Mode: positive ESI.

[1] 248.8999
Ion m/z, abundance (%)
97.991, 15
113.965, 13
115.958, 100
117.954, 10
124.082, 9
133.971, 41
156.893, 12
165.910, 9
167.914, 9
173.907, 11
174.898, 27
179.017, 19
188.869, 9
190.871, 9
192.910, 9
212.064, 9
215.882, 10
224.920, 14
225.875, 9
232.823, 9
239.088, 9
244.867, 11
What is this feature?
Reads as inorganic or metal-containing ion. Confidence 0.80. Elutes at 16.8 min.

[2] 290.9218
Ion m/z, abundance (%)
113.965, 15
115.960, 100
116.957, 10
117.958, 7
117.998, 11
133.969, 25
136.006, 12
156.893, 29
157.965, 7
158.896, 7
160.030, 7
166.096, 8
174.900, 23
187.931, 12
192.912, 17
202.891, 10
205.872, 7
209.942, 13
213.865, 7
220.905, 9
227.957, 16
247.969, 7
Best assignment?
Reads as inorganic or metal-containing ion. Confidence 0.80. Elutes at 16.8 min.

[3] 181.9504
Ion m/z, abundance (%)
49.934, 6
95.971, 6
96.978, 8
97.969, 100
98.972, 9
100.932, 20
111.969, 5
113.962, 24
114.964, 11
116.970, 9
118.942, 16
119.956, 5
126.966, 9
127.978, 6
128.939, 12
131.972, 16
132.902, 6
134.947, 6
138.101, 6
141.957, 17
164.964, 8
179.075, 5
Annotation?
Reads as inorganic or metal-containing ion. Confidence 0.80. Elutes at 16.8 min.

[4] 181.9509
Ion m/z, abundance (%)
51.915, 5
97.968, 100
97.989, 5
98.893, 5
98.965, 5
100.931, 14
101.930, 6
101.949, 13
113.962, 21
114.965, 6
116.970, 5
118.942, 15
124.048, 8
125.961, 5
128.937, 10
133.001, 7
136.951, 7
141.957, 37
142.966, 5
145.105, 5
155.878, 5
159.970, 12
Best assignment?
Reads as inorganic or metal-containing ion. Confidence 0.80. Elutes at 16.8 min.

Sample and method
Acquired on: maXis
Sample metadata: blank injection
Run details: method: C18 RP-UHPLC, positive mode, Bruker maXis Impact; material: stool
Project: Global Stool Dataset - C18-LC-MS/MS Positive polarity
